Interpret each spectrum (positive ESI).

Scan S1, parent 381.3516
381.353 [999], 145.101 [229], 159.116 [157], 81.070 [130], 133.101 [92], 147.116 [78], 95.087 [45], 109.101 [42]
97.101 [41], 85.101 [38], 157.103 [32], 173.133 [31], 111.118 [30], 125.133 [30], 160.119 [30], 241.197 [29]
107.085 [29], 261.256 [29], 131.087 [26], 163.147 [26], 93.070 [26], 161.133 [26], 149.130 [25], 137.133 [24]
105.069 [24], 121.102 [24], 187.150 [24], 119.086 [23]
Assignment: Likely formula C28H48O2 ([M+H-2H2O]+, ion C28H45+). Class: Steroids and steroid derivatives. Estimated probability 0.80. Eluted at 487 s.
Possible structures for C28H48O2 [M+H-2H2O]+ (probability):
CC(C)C(C)CCC(C)C1CCC2C3C(O)C=C4CC(O)CCC4(C)C3CCC12C: 0.10
something else: 0.90
Peak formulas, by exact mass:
381.353: precursor
173.133: C13H17+
161.133: C12H17+
159.116: C12H15+
147.116: C11H15+
145.101: C11H13+
137.133: C10H17+
133.101: C10H13+
125.133: C9H17+
121.102: C9H13+
119.086: C9H11+
111.118: C8H15+
109.101: C8H13+
107.085: C8H11+
105.069: C8H9+
97.101: C7H13+
93.070: C7H9+
85.101: C6H13+
81.070: C6H9+

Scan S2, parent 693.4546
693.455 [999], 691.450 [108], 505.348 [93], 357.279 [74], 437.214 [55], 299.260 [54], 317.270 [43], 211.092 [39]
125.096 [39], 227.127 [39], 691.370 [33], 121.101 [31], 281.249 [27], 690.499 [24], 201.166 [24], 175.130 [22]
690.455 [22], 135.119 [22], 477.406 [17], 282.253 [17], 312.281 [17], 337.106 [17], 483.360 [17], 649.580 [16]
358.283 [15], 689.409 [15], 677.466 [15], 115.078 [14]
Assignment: Ion formula C37H66NaO10+; adduct and structure open. This scan alone may not settle the call. Eluted at 487 s.

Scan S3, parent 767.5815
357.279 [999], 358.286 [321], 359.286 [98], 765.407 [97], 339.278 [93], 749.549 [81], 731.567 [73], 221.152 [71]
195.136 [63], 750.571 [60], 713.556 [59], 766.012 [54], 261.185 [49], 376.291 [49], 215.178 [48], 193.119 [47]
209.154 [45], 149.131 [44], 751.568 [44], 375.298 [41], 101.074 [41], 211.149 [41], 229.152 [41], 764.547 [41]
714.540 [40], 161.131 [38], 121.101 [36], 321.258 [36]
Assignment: Likely formula C48H78O7 ([M+H]+, ion C48H79O7+). Class: Steroids and steroid derivatives. Estimated probability 0.75. Eluted at 487 s.
Peak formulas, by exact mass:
357.279: C24H37O2+
261.185: C17H25O2+
211.149: C16H19+
209.154: C13H21O2+

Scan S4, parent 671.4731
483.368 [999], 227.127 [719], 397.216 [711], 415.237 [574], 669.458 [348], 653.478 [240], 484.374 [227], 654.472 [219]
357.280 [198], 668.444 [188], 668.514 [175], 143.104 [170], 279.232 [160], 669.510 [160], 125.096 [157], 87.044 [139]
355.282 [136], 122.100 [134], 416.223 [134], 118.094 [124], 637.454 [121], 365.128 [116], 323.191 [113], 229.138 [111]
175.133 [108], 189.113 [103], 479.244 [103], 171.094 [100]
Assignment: Ion formula C37H67O10+; adduct and structure open. This scan alone may not settle the call. Eluted at 488 s.

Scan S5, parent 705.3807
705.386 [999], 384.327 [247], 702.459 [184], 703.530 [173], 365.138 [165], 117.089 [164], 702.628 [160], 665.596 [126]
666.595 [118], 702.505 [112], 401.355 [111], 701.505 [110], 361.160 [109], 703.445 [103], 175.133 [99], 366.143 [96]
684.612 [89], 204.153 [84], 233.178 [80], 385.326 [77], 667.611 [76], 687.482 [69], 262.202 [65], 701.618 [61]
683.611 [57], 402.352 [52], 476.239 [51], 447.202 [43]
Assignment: Tentative composition C36H58NaO12+. This scan alone may not settle the call. Eluted at 488 s.

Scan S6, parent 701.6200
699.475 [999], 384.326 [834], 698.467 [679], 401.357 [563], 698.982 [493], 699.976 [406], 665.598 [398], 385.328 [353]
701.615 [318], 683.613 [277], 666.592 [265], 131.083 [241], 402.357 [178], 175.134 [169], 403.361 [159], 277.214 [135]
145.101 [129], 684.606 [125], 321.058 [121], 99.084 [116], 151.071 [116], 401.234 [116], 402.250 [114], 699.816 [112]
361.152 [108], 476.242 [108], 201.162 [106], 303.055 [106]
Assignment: Tentative composition C44H81N2O4+. Eluted at 489 s.

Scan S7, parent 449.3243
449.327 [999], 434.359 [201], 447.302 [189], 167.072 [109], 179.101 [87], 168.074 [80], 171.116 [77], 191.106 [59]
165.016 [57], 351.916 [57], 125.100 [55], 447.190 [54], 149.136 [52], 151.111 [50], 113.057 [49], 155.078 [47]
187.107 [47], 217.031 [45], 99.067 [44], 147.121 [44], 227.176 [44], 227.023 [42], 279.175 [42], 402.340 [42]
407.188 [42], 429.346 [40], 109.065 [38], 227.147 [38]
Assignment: Tentative composition C25H46NaO5+. Another ion of the same compound would help confirm this. Eluted at 490 s.

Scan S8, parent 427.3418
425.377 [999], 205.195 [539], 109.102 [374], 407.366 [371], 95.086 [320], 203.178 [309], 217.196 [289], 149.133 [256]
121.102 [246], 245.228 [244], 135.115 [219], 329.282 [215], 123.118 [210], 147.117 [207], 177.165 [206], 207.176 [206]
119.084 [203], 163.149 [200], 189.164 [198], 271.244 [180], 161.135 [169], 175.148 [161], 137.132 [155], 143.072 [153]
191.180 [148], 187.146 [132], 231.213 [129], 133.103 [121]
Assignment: Tentative composition C25H47O5+. This scan alone may not settle the call. Eluted at 491 s.

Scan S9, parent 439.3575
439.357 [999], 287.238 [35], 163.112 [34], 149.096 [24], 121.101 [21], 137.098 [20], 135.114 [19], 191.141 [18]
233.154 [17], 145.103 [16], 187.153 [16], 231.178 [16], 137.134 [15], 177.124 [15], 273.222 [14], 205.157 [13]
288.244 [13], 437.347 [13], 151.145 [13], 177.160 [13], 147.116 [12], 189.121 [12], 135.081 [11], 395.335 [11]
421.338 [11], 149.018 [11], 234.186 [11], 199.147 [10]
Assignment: Ion formula C30H47O2+; adduct and structure open. Eluted at 492 s.

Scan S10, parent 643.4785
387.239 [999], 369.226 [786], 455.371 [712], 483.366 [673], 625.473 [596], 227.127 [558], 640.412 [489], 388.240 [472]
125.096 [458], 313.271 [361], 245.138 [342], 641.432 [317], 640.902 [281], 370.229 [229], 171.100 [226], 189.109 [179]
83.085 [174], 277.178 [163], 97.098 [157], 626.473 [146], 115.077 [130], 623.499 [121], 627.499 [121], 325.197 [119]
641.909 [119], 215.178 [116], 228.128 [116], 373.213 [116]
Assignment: Tentative composition C36H67O9+. This scan alone may not settle the call. Eluted at 492 s.

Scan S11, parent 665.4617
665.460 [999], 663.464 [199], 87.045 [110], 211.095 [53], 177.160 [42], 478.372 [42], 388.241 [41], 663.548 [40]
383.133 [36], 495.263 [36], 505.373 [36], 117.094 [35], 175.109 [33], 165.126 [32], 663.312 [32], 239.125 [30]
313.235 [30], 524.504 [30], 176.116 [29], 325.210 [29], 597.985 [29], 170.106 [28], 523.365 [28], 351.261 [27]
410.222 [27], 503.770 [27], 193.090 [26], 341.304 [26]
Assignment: Tentative composition C36H66NaO9+. Another ion of the same compound would help confirm this. Eluted at 492 s.

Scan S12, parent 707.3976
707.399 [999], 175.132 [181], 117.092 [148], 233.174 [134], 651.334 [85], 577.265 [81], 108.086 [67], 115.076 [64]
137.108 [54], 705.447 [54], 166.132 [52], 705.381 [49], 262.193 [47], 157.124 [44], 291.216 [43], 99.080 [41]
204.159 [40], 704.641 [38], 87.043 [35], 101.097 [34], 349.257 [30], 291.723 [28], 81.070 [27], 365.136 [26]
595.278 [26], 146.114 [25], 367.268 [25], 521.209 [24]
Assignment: Precursor loses C4H8 to 651.334. Small ions: 115.076 C6H11O2+, 101.097 C6H13O+, 99.080 C6H11O+, 81.070 C6H9+. Eluted at 493 s.

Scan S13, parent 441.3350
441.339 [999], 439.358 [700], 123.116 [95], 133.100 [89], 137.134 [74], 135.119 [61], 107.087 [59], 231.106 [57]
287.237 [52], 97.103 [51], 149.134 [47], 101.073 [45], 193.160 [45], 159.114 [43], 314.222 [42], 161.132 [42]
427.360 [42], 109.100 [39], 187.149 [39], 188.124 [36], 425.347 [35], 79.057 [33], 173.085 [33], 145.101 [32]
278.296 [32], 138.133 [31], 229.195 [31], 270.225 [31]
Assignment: Tentative composition C29H45O3+. This scan alone may not settle the call. Eluted at 493 s.

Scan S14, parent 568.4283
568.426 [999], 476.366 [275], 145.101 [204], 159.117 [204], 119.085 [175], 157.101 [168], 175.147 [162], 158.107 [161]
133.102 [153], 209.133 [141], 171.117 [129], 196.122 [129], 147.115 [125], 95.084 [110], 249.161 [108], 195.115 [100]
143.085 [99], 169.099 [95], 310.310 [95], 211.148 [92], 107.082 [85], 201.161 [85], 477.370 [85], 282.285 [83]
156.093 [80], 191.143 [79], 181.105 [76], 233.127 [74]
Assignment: Small ions: 171.117 C13H15+, 159.117 C12H15+, 145.101 C11H13+, 143.085 C11H11+, 107.082 C3H11N2O2+. Eluted at 494 s.

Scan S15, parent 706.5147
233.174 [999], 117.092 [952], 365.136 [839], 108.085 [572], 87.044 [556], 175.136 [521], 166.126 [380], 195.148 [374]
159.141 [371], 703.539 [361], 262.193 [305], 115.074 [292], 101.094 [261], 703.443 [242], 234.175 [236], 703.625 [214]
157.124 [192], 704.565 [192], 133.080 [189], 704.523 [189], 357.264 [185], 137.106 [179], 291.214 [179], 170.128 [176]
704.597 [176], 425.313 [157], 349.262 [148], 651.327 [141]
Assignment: Small ions: 170.128 C8H16N3O+, 87.044 C4H7O2+. Eluted at 494 s.

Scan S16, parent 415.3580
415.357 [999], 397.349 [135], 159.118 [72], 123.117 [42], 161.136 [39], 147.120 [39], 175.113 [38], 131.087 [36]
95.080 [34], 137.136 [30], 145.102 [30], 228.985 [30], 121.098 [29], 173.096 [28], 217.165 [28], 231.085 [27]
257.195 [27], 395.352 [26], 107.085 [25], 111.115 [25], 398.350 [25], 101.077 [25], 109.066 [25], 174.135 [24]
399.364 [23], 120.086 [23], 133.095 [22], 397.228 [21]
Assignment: Tentative composition C28H47O2+. This scan alone may not settle the call. Eluted at 495 s.

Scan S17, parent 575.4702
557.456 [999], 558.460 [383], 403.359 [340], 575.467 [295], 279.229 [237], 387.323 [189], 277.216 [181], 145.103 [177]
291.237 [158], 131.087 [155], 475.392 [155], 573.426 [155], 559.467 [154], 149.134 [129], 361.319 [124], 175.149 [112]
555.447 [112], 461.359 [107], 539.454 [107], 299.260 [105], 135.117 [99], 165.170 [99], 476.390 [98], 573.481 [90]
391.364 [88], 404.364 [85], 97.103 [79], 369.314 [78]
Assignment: Small ions: 135.117 C10H15+. Eluted at 495 s.

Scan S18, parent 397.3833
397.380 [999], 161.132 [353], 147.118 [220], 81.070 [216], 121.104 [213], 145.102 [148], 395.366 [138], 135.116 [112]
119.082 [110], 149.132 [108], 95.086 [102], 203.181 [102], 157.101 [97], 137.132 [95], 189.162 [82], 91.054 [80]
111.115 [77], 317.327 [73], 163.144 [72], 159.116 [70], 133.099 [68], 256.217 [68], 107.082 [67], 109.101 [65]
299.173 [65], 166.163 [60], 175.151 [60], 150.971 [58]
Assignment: Small ions: 163.144 C7H19N2O2+, 157.101 C12H13+, 109.101 C8H13+, 95.086 C7H11+, 91.054 C7H7+, 81.070 C6H9+. Commonly read as 91.054 (benzyl or tropylium), though other structures fit. Eluted at 496 s.

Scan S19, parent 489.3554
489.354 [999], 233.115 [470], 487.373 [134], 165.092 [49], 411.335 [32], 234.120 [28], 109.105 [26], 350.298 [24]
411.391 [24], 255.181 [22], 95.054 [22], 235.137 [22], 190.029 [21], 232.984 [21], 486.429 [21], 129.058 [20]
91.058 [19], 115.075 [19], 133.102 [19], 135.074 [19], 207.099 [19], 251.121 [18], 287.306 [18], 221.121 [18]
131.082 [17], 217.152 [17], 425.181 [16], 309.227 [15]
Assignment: Tentative composition C28H50NaO5+. Estimated probability 0.59. Eluted at 497 s.
Peak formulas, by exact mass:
489.354: precursor
233.115: C12H18NaO3+
207.099: C10H16NaO3+
165.092: C10H13O2+
133.102: C10H13+
115.075: C6H11O2+

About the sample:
Sample origin: Homo sapiens
Acquired on: maXis
Material: feces
Data set: Danone fermentation study
Tags: fecal, fermentation, fermented foods
Repository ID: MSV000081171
